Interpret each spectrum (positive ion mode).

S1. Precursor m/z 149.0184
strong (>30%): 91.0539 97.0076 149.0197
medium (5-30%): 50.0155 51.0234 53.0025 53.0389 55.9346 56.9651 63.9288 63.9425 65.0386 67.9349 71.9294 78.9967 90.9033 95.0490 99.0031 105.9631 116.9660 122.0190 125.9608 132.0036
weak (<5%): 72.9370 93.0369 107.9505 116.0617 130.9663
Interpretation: Reads as inorganic or metal-containing ion. This scan alone may not settle the call. Confidence 0.78. RT 137 s.

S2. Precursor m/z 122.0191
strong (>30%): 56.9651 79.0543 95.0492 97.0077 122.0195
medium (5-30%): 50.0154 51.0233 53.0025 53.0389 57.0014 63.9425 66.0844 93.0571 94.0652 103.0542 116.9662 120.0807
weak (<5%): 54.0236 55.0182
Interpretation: By mass alone: 51.0233 C4H3+. No formula scored well. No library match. RT 140 s.

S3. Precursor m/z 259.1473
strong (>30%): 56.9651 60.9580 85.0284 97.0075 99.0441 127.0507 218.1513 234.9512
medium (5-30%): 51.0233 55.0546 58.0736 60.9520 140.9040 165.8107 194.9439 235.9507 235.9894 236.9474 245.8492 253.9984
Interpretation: By mass alone: 127.0507 C5H7N2O2+, 99.0441 C5H7O2+, 85.0284 C4H5O2+, 55.0546 C4H7+, 51.0233 C4H3+. No formula scored well. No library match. RT 139 s.

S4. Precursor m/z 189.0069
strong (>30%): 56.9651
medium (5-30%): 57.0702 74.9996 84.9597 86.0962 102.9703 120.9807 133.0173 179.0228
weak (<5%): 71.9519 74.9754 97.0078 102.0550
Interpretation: Likely calcium adduct ion: CaC5H9O5+. Confidence 0.65. RT 137 s.

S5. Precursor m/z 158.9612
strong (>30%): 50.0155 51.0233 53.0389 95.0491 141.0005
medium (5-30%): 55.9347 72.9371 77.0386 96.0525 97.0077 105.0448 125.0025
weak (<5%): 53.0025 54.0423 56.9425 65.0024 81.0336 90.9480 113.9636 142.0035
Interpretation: Likely iron adduct ion: FeC3H5NO3+. This scan alone may not settle the call. Confidence 0.95. RT 145 s.

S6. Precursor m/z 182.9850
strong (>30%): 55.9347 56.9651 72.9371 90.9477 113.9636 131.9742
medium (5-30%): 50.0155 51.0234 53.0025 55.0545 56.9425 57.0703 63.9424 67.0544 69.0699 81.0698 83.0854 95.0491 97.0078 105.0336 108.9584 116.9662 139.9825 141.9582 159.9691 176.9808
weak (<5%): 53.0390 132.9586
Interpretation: Reads as inorganic or metal-containing ion. Confidence 0.80. RT 138 s.

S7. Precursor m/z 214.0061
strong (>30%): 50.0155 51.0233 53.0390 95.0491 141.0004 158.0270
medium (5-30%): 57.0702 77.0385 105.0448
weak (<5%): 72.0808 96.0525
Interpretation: No formula scored well. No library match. RT 139 s.

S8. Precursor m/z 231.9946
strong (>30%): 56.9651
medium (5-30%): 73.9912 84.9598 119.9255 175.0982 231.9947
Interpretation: Reads as inorganic or metal-containing ion. Confidence 0.80. RT 140 s.

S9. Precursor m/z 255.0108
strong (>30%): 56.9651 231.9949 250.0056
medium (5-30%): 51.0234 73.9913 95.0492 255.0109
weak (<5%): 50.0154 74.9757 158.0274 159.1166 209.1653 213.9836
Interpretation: By mass alone: 51.0234 C4H3+. No formula scored well. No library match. RT 143 s.

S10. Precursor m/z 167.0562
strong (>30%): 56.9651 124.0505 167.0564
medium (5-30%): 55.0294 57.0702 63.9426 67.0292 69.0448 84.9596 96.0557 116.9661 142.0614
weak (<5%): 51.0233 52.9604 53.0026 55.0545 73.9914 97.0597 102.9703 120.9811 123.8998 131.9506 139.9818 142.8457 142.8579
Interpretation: Likely formula C6H6N4O2 ([M+H]+, ion C6H7N4O2+). RT 143 s.

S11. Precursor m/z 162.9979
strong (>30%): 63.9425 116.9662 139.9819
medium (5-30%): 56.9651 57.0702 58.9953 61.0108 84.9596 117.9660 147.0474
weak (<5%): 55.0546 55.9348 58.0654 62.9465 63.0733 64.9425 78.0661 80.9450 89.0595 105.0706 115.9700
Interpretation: Reads as inorganic or metal-containing ion. Confidence 0.80. RT 138 s.

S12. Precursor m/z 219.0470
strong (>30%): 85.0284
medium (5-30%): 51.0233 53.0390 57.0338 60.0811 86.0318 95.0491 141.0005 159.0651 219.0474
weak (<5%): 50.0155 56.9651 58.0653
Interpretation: [M+H]+ of C12H10O2S, probably Diphenylsulfone, O=S(=O)(c1ccccc1)c1ccccc1. This scan alone may not settle the call. Confidence 0.86. RT 142 s.
Chance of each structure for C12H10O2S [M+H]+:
- Diphenylsulfone, O=S(=O)(c1ccccc1)c1ccccc1: 86%
- none of these: 14%
Annotated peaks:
- m/z 51.0233 C4H3+
- m/z 53.0390 C4H5+
- m/z 57.0338 C3H5O+
- m/z 85.0284 C4H5O2+
- m/z 95.0491 C6H7O+
- m/z 141.0005 C6H5O2S+ (piece *S(=O)(=O)c1ccccc1)
- m/z 219.0474 precursor

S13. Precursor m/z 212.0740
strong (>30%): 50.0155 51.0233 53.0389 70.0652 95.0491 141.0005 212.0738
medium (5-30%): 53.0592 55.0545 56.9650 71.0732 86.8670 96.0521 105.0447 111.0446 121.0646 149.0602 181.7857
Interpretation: Best ion formula, uncertain: C10H14NO2S+. Confidence 0.54. RT 145 s.
Chance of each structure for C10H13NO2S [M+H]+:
- 1-(benzenesulfonyl)pyrrolidine, O=S(=O)(c1ccccc1)N1CCCC1: 44%
- none of these: 56%
Annotated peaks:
- m/z 50.0155 C4H2+•
- m/z 51.0233 C4H3+
- m/z 53.0389 C4H5+
- m/z 55.0545 C4H7+
- m/z 70.0652 C4H8N+
- m/z 95.0491 C6H7O+
- m/z 111.0446 C6H7O2+
- m/z 121.0646 C8H9O+
- m/z 141.0005 C6H5O2S+
- m/z 149.0602 C9H9O2+
- m/z 212.0738 precursor

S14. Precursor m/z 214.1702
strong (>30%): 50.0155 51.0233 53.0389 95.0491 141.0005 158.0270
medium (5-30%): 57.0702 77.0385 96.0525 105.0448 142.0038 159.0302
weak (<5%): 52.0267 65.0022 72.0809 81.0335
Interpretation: No formula scored well. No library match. RT 140 s.

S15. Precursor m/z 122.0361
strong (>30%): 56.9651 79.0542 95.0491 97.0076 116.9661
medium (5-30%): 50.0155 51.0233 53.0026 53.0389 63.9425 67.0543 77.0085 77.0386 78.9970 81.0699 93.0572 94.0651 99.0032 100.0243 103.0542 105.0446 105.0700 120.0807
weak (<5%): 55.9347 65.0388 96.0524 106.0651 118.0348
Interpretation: By mass alone: 77.0386 C6H5+, 53.0389 C4H5+, 51.0233 C4H3+. No formula scored well. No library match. RT 139 s.

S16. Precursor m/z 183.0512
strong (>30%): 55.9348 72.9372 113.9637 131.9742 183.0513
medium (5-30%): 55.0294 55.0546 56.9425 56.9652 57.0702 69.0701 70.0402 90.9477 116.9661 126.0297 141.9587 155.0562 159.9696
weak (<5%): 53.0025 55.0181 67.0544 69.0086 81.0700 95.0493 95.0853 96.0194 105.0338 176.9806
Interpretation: Best ion formula, uncertain: C6H7N4O3+. Much of the strong signal is not assigned to this ion. RT 144 s.

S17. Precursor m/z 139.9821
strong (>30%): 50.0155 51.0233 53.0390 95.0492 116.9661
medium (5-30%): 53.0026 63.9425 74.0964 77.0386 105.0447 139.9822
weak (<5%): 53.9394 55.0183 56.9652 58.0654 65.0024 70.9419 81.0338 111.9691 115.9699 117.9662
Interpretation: No formula scored well. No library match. RT 145 s.

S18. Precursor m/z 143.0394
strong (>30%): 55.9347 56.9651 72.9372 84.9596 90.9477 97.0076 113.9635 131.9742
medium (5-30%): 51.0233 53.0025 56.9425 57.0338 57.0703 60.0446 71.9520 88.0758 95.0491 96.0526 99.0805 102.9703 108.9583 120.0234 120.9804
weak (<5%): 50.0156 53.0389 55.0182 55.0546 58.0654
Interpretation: By mass alone: 95.0491 C6H7O+, 51.0233 C4H3+. No formula scored well. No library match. RT 138 s.

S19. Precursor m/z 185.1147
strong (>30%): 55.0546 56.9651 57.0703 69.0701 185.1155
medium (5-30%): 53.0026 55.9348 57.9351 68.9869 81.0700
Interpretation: By mass alone: 57.0703 C4H9+. Ranked ion formulas (unconfirmed): C8H18NaO3+ (64% of fragment height). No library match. RT 144 s.

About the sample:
Species: Homo sapiens
MS platform: Q Exactive
Run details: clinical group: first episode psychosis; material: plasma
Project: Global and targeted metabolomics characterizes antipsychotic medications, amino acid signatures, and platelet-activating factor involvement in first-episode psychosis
